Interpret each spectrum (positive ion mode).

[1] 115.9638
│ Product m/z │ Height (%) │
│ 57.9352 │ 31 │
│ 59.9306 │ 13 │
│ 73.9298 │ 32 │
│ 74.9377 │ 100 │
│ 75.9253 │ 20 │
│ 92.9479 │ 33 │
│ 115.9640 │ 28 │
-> Reads as inorganic or metal-containing ion. tR 10.1 min.

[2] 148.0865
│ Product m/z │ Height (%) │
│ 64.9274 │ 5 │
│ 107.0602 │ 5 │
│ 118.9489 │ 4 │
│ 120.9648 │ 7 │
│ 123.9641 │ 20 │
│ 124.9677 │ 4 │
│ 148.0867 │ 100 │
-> Ion formula probably C8H10N3+. A better scan would help confirm this. tR 10.2 min.

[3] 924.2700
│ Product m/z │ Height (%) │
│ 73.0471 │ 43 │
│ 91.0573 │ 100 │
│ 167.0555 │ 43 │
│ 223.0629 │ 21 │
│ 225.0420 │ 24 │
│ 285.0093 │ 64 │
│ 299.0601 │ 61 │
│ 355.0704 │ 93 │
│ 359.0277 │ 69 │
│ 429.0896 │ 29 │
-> Reads as siloxane background ion. tR 10.2 min.

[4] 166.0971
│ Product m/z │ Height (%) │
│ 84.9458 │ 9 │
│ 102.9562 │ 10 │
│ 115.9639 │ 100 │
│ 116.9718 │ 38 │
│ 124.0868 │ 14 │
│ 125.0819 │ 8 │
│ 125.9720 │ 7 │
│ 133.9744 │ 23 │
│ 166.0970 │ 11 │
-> Composition C8H12N3O+; not identified further. A better scan would help confirm this. Much of the strong signal is not assigned to this ion. tR 10.0 min.

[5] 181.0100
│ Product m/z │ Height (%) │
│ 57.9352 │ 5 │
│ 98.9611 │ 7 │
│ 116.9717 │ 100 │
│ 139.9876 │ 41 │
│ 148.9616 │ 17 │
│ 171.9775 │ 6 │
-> Reads as inorganic or metal-containing ion. tR 10.2 min.

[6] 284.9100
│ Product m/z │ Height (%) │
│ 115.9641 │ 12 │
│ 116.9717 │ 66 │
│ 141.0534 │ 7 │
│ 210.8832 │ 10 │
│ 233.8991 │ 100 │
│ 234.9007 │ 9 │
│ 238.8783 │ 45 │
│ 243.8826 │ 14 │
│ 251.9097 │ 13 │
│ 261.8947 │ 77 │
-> Reads as inorganic or metal-containing ion. tR 9.9 min.

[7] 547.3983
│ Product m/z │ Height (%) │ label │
│ 57.0702 │ 23 │ C4H9+ │
│ 71.0857 │ 42 │ C5H11+ │
│ 113.1323 │ 10 │ C8H17+ │
│ 193.0129 │ 59 │ C9H5O5+ │
│ 305.1378 │ 100 │ C17H21O5+ │
│ 306.1412 │ 7 │  │
-> C33H55O6+; most likely C33H54O6 as [M+H]+. No structure assigned. Class: Benzene and substituted derivatives. tR 10.1 min.
Candidates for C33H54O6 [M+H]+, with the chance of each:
Tris(2-ethylhexyl)trimellitate, CCCCC(CC)COC(=O)c1ccc(C(=O)OCC(CC)CCCC)c(C(=O)OCC(CC)CCCC)c1, p=0.30
tris(6-methylheptyl) benzene-1,2,4-tricarboxylate, CC(C)CCCCCOC(=O)c1ccc(C(=O)OCCCCCC(C)C)c(C(=O)OCCCCCC(C)C)c1, p=0.12
trioctyl benzene-1,2,4-tricarboxylate, CCCCCCCCOC(=O)c1ccc(C(=O)OCCCCCCCC)c(C(=O)OCCCCCCCC)c1, p=0.11
tris(2-ethylhexyl) benzene-1,2,3-tricarboxylate, CCCCC(CC)COC(=O)c1cccc(C(=O)OCC(CC)CCCC)c1C(=O)OCC(CC)CCCC, p=0.04
tris(6-methylheptyl) benzene-1,2,3-tricarboxylate, CC(C)CCCCCOC(=O)c1cccc(C(=O)OCCCCCC(C)C)c1C(=O)OCCCCCC(C)C, p=0.04
other, p=0.39

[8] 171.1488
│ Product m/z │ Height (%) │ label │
│ 72.0446 │ 58 │ C3H6NO+ (loss of C6H13N) │
│ 83.0855 │ 18 │ C6H11+ (loss of C3H8N2O) │
│ 89.0709 │ 94 │ C3H9N2O+ (loss of C6H10) │
│ 98.9612 │ 6 │  │
│ 116.9716 │ 66 │  │
│ 121.9564 │ 8 │  │
│ 137.1374 │ 4 │  │
│ 139.9875 │ 10 │  │
│ 148.9629 │ 5 │  │
│ 171.1490 │ 100 │ precursor │
-> Tentatively 3-Cyclohexyl-1,1-dimethylurea, CN(C)C(=O)NC1CCCCC1 (C9H18N2O, [M+H]+). tR 10.0 min.
Candidates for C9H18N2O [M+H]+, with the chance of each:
3-Cyclohexyl-1,1-dimethylurea, CN(C)C(=O)NC1CCCCC1, p=0.56
other, p=0.44

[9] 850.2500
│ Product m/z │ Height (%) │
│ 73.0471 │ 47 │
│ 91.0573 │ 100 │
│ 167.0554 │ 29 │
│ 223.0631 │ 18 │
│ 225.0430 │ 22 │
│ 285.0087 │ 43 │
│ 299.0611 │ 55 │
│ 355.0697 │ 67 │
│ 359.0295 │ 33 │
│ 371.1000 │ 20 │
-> Reads as siloxane background ion. tR 9.9 min.

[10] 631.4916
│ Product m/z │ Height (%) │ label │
│ 64.9287 │ 6 │  │
│ 71.0855 │ 10 │ C5H11+ │
│ 83.0854 │ 12 │ C6H11+ │
│ 93.0695 │ 7 │ C7H9+ │
│ 95.0854 │ 8 │ C7H11+ │
│ 99.0802 │ 14 │ C6H11O+ │
│ 198.9432 │ 6 │  │
│ 284.0040 │ 7 │  │
│ 293.2108 │ 100 │ C18H29O3+ │
│ 478.0830 │ 7 │  │
-> Ion formula probably C37H68NaO6+. A better scan would help confirm this. tR 10.2 min.

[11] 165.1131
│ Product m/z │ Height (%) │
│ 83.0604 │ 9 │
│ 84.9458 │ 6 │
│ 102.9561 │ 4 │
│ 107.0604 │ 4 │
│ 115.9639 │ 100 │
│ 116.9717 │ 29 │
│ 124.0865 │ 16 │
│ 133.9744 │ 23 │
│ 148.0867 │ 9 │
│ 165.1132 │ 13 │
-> Ion formula probably C8H13N4+. A better scan would help confirm this. Much of the strong signal is not assigned to this ion. tR 10.1 min.

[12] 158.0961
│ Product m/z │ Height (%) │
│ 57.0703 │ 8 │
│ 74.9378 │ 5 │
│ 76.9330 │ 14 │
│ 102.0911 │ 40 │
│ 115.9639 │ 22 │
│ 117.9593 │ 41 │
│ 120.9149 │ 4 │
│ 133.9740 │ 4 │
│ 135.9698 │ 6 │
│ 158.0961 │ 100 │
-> Reads as inorganic or metal-containing ion. tR 10.0 min.

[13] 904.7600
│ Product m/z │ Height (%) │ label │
│ 69.0701 │ 8 │ C5H9+ │
│ 71.0856 │ 14 │ C5H11+ │
│ 81.0699 │ 9 │ C6H9+ │
│ 83.0855 │ 7 │ C6H11+ │
│ 95.0853 │ 14 │ C7H11+ │
│ 109.1011 │ 6 │ C8H13+ │
│ 293.2101 │ 100 │ C18H29O3+ │
│ 577.5165 │ 12 │  │
│ 605.4775 │ 7 │ C37H65O6+ │
│ 631.4906 │ 7 │  │
-> Ion formula probably C55H102NO8+. tR 10.2 min.

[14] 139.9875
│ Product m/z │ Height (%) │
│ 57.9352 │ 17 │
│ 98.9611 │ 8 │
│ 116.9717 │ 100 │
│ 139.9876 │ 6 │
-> Reads as inorganic or metal-containing ion. tR 10.1 min.

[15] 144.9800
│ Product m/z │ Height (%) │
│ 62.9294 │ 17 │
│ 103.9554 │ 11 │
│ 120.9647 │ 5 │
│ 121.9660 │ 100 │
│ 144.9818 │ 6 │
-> Reads as inorganic or metal-containing ion. tR 9.9 min.

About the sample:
Organism or sample type: Mus musculus
MS platform: Q Exactive
Preparation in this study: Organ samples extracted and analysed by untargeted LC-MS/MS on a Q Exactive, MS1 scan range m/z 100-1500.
Run details: sex: female; material: blood
Data set: ABX 3D Mouse Plates 22-28
